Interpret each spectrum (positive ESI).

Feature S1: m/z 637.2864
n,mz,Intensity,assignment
1,122.060,464,C7H8NO+
2,136.076,391,C8H10NO+
3,138.091,276,C8H12NO+
4,164.071,999,C9H10NO2+
5,181.097,270,C9H13N2O2+
6,191.081,262,C10H11N2O2+
7,202.087,231,C12H12NO2+
8,203.081,480,C11H11N2O2+
9,204.065,251,C11H10NO3+
10,217.097,381,C12H13N2O2+
11,245.092,589,C13H13N2O3+
12,263.103,695,C13H15N2O4+
13,287.103,376,C15H15N2O4+
14,301.118,441,
15,305.113,972,C15H17N2O5+
16,426.205,558,
17,444.213,482,C23H30N3O6+
18,452.181,623,C24H26N3O6+
19,468.176,260,
20,470.191,404,
21,589.266,923,C32H37N4O7+
22,607.275,416,
-> C33H41N4O9+; most likely C33H40N4O9 as [M+H]+. No structure assigned. Collision energy 27.5.

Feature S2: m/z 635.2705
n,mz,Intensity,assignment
1,94.066,78,C6H8N+
2,95.074,84,
3,96.081,140,C6H10N+
4,108.081,110,C7H10N+
5,110.097,233,C7H12N+
6,120.081,218,C8H10N+
7,122.060,69,C7H8NO+
8,136.076,70,C8H10NO+
9,138.091,999,C8H12NO+
10,150.091,95,C9H12NO+
11,164.071,112,C9H10NO2+
12,174.091,65,C11H12NO+
13,181.097,100,C9H13N2O2+
14,191.081,78,C10H11N2O2+
15,220.097,60,C12H14NO3+
16,261.087,340,C13H13N2O4+
17,398.171,91,C21H24N3O5+
18,452.181,62,
19,470.192,147,C24H28N3O7+
20,480.176,130,C25H26N3O7+
21,589.267,89,C32H37N4O7+
22,617.260,107,C33H37N4O8+
-> C33H39N4O9+; most likely C33H38N4O9 as [M+H]+. No structure assigned. Collision energy 27.5.

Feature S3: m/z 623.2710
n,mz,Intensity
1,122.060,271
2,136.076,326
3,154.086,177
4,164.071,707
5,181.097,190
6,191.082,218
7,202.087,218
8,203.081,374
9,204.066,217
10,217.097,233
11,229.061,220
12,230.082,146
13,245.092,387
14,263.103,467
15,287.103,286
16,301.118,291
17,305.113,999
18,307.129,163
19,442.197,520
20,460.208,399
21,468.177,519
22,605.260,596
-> Low-mass fragments fit 154.086 C8H12NO2+, 136.076 C8H10NO+, 122.060 C7H8NO+. Commonly read as 136.076 (tyrosine immonium), though other structures fit. Tentative formulas, best first: C32H39N4O9+ (score 0.32, explains 100%). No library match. Collision energy 27.5.

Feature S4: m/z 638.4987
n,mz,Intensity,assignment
1,55.055,204,C4H7+
2,57.071,307,C4H9+
3,67.055,330,C5H7+
4,69.071,332,C5H9+
5,71.086,212,C5H11+
6,79.055,175,C6H7+
7,81.071,290,C6H9+
8,83.086,114,C6H11+
9,91.055,176,C7H7+
10,93.070,150,C7H9+
11,95.086,265,C7H11+
12,97.102,170,C7H13+
13,105.070,142,C8H9+
14,107.086,118,C8H11+
15,109.101,182,C8H13+
16,133.101,129,C10H13+
17,223.133,159,C13H19O3+
18,273.185,147,C18H25O2+
19,291.195,999,C18H27O3+
20,313.274,638,C19H37O3+
21,365.232,394,C21H33O5+
22,603.462,490,C37H63O6+
-> Ion formula probably C37H68NO7+. Collision energy 27.5.

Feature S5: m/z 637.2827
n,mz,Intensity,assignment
1,57.034,22,C3H5O+
2,61.029,34,C2H5O2+
3,67.055,43,C5H7+
4,69.034,26,C4H5O+
5,73.029,22,C3H5O2+
6,79.055,58,C6H7+
7,81.034,37,C5H5O+
8,81.071,28,C6H9+
9,85.029,39,C4H5O2+
10,91.040,25,C3H7O3+
11,91.055,54,C7H7+
12,93.070,45,C7H9+
13,97.029,32,C5H5O2+
14,97.065,20,C6H9O+
15,107.086,41,C8H11+
16,117.070,38,C9H9+
17,135.080,41,C9H11O+
18,135.117,32,C10H15+
19,243.084,17,C9H16NaO6+
20,439.157,58,C19H28NaO10+
21,439.202,23,
22,637.283,999,C30H46NaO13+ (precursor)
-> Ion formula probably C30H46NaO13+. Collision energy 27.5.

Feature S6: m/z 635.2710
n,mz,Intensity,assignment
1,93.070,75,C7H9+
2,94.066,97,C6H8N+
3,95.074,85,
4,96.081,149,C6H10N+
5,108.081,123,C7H10N+
6,110.097,269,C7H12N+
7,120.081,257,C8H10N+
8,122.060,75,C7H8NO+
9,136.076,71,C8H10NO+
10,138.091,999,C8H12NO+
11,164.071,117,C9H10NO2+
12,174.092,55,C11H12NO+
13,181.097,77,C9H13N2O2+
14,191.082,72,C10H11N2O2+
15,202.088,80,C12H12NO2+
16,261.087,196,C13H13N2O4+
17,307.129,69,C15H19N2O5+
18,398.172,56,C21H24N3O5+
19,470.192,126,C24H28N3O7+
20,480.176,66,
21,589.266,93,C32H37N4O7+
22,617.260,92,C33H37N4O8+
-> C33H39N4O9+; most likely C33H38N4O9 as [M+H]+. No structure assigned. Collision energy 27.5.

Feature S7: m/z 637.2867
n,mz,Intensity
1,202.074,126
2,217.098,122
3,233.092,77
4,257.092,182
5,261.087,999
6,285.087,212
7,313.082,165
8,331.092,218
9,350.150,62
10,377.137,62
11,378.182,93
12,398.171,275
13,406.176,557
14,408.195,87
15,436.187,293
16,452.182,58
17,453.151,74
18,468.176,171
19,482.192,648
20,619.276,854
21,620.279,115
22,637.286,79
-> Tentative formulas, best first: C33H41N4O9+ (score 0.33, explains 94%). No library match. Collision energy 27.5.

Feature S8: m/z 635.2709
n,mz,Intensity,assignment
1,94.066,89,C6H8N+
2,95.074,81,
3,96.081,153,C6H10N+
4,108.081,116,C7H10N+
5,110.097,262,C7H12N+
6,120.081,225,C8H10N+
7,122.060,71,C7H8NO+
8,136.076,71,C8H10NO+
9,138.091,999,C8H12NO+
10,150.091,120,C9H12NO+
11,164.071,123,C9H10NO2+
12,174.092,82,C11H12NO+
13,181.097,94,C9H13N2O2+
14,191.081,84,C10H11N2O2+
15,261.087,428,C13H13N2O4+
16,287.103,70,C15H15N2O4+
17,331.093,78,C16H15N2O6+
18,398.171,94,C21H24N3O5+
19,470.192,147,C24H28N3O7+
20,480.176,171,C25H26N3O7+
21,589.266,110,C32H37N4O7+
22,617.260,177,
-> C33H39N4O9+; most likely C33H38N4O9 as [M+H]+. No structure assigned. Collision energy 27.5.

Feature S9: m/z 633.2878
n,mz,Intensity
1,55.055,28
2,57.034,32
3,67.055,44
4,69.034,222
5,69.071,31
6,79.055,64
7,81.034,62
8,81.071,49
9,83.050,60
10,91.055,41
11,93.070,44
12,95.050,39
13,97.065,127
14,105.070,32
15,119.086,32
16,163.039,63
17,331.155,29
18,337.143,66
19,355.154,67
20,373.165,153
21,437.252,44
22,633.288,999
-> Low-mass fragments fit 119.086 C9H11+, 105.070 C8H9+, 97.065 C6H9O+, 95.050 C6H7O+, 93.070 C7H9+, 91.055 C7H7+, 83.050 C5H7O+, 81.071 C6H9+, 81.034 C5H5O+, 79.055 C6H7+. Commonly read as 91.055 (benzyl or tropylium), though other structures fit. Formula: undetermined. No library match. Collision energy 27.5.

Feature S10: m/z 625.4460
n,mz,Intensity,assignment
1,55.055,344,C4H7+
2,67.055,736,C5H7+
3,69.071,288,C5H9+
4,79.055,468,C6H7+
5,81.071,611,C6H9+
6,91.055,445,C7H7+
7,93.070,456,C7H9+
8,95.086,397,C7H11+
9,105.070,413,C8H9+
10,107.086,337,C8H11+
11,109.102,226,C8H13+
12,117.070,207,C9H9+
13,119.086,290,C9H11+
14,129.070,248,C10H9+
15,131.086,310,C10H11+
16,133.101,234,C10H13+
17,143.086,272,C11H11+
18,145.101,259,C11H13+
19,157.101,236,C12H13+
20,169.101,213,C13H13+
21,607.436,435,C39H59O5+
22,625.446,999,C39H61O6+ (precursor)
-> Ion formula probably C39H61O6+. Collision energy 27.5.

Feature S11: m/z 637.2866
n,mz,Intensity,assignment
1,122.060,377,C7H8NO+
2,136.076,412,C8H10NO+
3,138.092,333,C8H12NO+
4,164.071,901,C9H10NO2+
5,181.097,325,C9H13N2O2+
6,191.082,324,C10H11N2O2+
7,203.081,585,C11H11N2O2+
8,204.066,299,C11H10NO3+
9,217.097,346,C12H13N2O2+
10,229.061,264,C12H9N2O3+
11,245.092,594,C13H13N2O3+
12,263.103,659,C13H15N2O4+
13,287.103,398,C15H15N2O4+
14,301.118,330,C16H17N2O4+
15,305.113,941,C15H17N2O5+
16,426.206,420,
17,444.213,409,C23H30N3O6+
18,452.182,511,C24H26N3O6+
19,468.176,250,
20,470.192,519,C24H28N3O7+
21,589.266,999,C32H37N4O7+
22,607.276,457,C32H39N4O8+
-> C33H41N4O9+; most likely C33H40N4O9 as [M+H]+. No structure assigned. Collision energy 27.5.

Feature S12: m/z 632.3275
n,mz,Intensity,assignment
1,55.019,63,C3H3O+
2,55.055,68,C4H7+
3,57.034,135,C3H5O+
4,67.055,252,C5H7+
5,69.071,63,C5H9+
6,79.055,423,C6H7+
7,81.034,87,C5H5O+
8,81.071,110,C6H9+
9,83.050,63,C5H7O+
10,91.055,406,C7H7+
11,93.070,351,C7H9+
12,97.065,116,C6H9O+
13,107.086,285,C8H11+
14,117.070,310,C9H9+
15,135.081,348,C9H11O+
16,135.117,304,C10H15+
17,163.075,91,C10H11O2+
18,181.122,76,C11H17O2+
19,255.123,392,C13H19O5+
20,255.159,490,C14H23O4+
21,435.238,999,C24H35O7+
22,436.241,85,
-> Ion formula probably C30H50NO13+. Collision energy 27.5.

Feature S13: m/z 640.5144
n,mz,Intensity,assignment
1,55.055,445,C4H7+
2,57.071,238,C4H9+
3,67.055,483,C5H7+
4,69.071,254,C5H9+
5,71.086,196,C5H11+
6,79.055,433,C6H7+
7,81.071,589,C6H9+
8,83.086,342,C6H11+
9,91.055,211,C7H7+
10,93.071,247,C7H9+
11,95.086,292,C7H11+
12,97.102,398,C7H13+
13,105.070,269,C8H9+
14,107.086,410,C8H11+
15,109.102,196,C8H13+
16,125.096,324,C8H13O+
17,227.128,999,C12H19O4+
18,275.200,330,C18H27O2+
19,313.274,502,C19H37O3+
20,349.238,325,C21H33O4+
21,505.387,262,
22,587.467,362,C37H63O5+
-> Ion formula probably C37H70NO7+. Collision energy 27.5.

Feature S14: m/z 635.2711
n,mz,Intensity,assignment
1,93.071,56,C7H9+
2,94.066,90,C6H8N+
3,95.073,71,
4,96.081,143,C6H10N+
5,108.081,119,C7H10N+
6,110.097,266,C7H12N+
7,120.081,254,C8H10N+
8,122.060,82,C7H8NO+
9,136.076,71,C8H10NO+
10,138.091,999,C8H12NO+
11,164.071,127,C9H10NO2+
12,166.087,61,C9H12NO2+
13,181.097,90,C9H13N2O2+
14,191.081,75,C10H11N2O2+
15,202.087,56,C12H12NO2+
16,230.081,55,C13H12NO3+
17,261.087,114,C13H13N2O4+
18,307.128,58,
19,470.192,133,C24H28N3O7+
20,480.175,54,
21,589.266,94,C32H37N4O7+
22,617.260,85,C33H37N4O8+
-> C33H39N4O9+; most likely C33H38N4O9 as [M+H]+. No structure assigned. Collision energy 27.5.

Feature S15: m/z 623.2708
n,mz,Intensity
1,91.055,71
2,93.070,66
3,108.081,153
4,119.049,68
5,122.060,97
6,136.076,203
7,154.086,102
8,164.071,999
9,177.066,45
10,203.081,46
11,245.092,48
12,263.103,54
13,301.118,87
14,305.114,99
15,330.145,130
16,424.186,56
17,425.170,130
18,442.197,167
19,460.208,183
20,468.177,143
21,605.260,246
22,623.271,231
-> Mass differences fit H2O to 605.260. Low-mass fragments fit 154.086 C8H12NO2+, 136.076 C8H10NO+, 122.060 C7H8NO+, 108.081 C7H10N+, 93.070 C7H9+, 91.055 C7H7+. Commonly read as 136.076 (tyrosine immonium), though other structures fit. Tentative formulas, best first: C32H39N4O9+ (score 0.23, explains 100%). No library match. Collision energy 27.5.

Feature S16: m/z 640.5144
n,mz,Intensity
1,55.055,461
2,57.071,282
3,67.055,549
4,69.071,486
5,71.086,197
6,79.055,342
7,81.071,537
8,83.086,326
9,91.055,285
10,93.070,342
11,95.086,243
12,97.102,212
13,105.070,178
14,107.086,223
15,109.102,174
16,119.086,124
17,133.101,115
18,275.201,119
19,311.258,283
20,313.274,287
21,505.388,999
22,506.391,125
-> Low-mass fragments fit 133.101 C10H13+, 119.086 C9H11+, 109.102 C8H13+, 107.086 C8H11+, 105.070 C8H9+, 97.102 C7H13+, 95.086 C7H11+, 93.070 C7H9+, 91.055 C7H7+, 83.086 C6H11+, 81.071 C6H9+, 79.055 C6H7+. Commonly read as 91.055 (benzyl or tropylium), though other structures fit. Formula: undetermined. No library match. Collision energy 27.5.

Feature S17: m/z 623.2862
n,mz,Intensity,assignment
1,403.195,22,C29H25NO+•
2,405.211,28,C29H27NO+•
3,417.209,21,
4,419.229,39,C21H31N4O5+
5,430.170,22,C29H22N2O2+•
6,431.178,38,
7,433.202,72,C27H29O5+
8,443.182,28,
9,444.191,30,
10,445.199,53,
11,446.211,27,
12,447.218,52,
13,458.209,72,C27H28N3O4+
14,459.218,67,
15,460.228,56,C32H30NO2+
16,463.211,25,
17,518.230,46,C29H32N3O6+
18,533.255,74,C33H33N4O3+
19,545.255,30,C34H33N4O3+
20,563.264,46,
21,605.275,122,
22,623.286,999,C36H39N4O6+ (precursor)
-> Ion formula probably C36H39N4O6+. Collision energy 27.5.

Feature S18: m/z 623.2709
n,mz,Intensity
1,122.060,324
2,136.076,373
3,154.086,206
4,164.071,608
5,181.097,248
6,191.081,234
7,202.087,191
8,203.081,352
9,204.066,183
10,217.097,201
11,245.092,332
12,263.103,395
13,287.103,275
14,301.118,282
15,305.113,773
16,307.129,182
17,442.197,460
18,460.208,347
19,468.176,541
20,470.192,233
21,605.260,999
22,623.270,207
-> Low-mass fragments fit 154.086 C8H12NO2+, 136.076 C8H10NO+, 122.060 C7H8NO+. Commonly read as 136.076 (tyrosine immonium), though other structures fit. Formula: undetermined. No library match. Collision energy 27.5.

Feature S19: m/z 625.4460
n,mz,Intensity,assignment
1,55.055,396,C4H7+
2,67.055,707,C5H7+
3,69.071,633,C5H9+
4,79.055,554,C6H7+
5,81.071,819,C6H9+
6,91.055,661,C7H7+
7,93.070,597,C7H9+
8,95.086,543,C7H11+
9,97.065,299,C6H9O+
10,105.070,618,C8H9+
11,107.086,349,C8H11+
12,117.070,278,C9H9+
13,119.086,469,C9H11+
14,131.086,418,C10H11+
15,133.101,391,C10H13+
16,143.086,303,C11H11+
17,145.101,335,C11H13+
18,147.117,279,C11H15+
19,157.101,281,C12H13+
20,275.201,313,C18H27O2+
21,607.437,526,C39H59O5+
22,625.446,999,C39H61O6+ (precursor)
-> Ion formula probably C39H61O6+. Collision energy 27.5.

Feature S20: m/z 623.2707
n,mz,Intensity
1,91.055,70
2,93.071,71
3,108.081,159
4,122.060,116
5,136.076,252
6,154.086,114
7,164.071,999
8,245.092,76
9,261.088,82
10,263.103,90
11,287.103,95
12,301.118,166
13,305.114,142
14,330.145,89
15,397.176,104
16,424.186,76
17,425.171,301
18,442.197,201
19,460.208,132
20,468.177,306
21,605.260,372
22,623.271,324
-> Mass differences fit H2O to 605.260. Low-mass fragments fit 154.086 C8H12NO2+, 136.076 C8H10NO+, 122.060 C7H8NO+, 108.081 C7H10N+, 93.071 C7H9+, 91.055 C7H7+. Commonly read as 136.076 (tyrosine immonium), though other structures fit. Tentative formulas, best first: C32H39N4O9+ (score 0.21, explains 100%). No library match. Collision energy 27.5.

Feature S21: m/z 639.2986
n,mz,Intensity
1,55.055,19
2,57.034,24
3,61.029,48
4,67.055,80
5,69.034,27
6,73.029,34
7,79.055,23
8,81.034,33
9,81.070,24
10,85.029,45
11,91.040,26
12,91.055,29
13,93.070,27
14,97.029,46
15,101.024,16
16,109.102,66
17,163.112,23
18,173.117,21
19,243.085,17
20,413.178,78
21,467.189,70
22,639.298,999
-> Low-mass fragments fit 109.102 C8H13+, 101.024 C4H5O3+, 97.029 C5H5O2+, 93.070 C7H9+, 91.055 C7H7+, 91.040 C3H7O3+, 85.029 C4H5O2+, 81.070 C6H9+, 81.034 C5H5O+, 79.055 C6H7+, 73.029 C3H5O2+, 69.034 C4H5O+. Commonly read as 91.055 (benzyl or tropylium), though other structures fit. Formula: undetermined. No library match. Collision energy 27.5.

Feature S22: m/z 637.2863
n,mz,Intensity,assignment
1,122.060,502,C7H8NO+
2,136.076,452,C8H10NO+
3,138.091,600,C8H12NO+
4,164.071,999,C9H10NO2+
5,181.097,342,C9H13N2O2+
6,191.082,373,C10H11N2O2+
7,202.088,266,C12H12NO2+
8,203.081,521,C11H11N2O2+
9,204.066,288,C11H10NO3+
10,217.097,386,C12H13N2O2+
11,245.092,540,C13H13N2O3+
12,261.087,332,C13H13N2O4+
13,263.103,676,C13H15N2O4+
14,287.103,389,C15H15N2O4+
15,301.118,530,C16H17N2O4+
16,305.113,918,C15H17N2O5+
17,426.205,350,
18,444.214,374,C23H30N3O6+
19,452.182,622,C24H26N3O6+
20,470.192,446,C24H28N3O7+
21,589.265,953,C32H37N4O7+
22,607.276,425,C32H39N4O8+
-> C33H41N4O9+; most likely C33H40N4O9 as [M+H]+. No structure assigned. Collision energy 27.5.

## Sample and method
Organism listed for the study: Lygodium japonicum
MS platform: Q Exactive
Data set: Reference metabolome of Lygodium japonicum, several tissues, redundant spectra removed
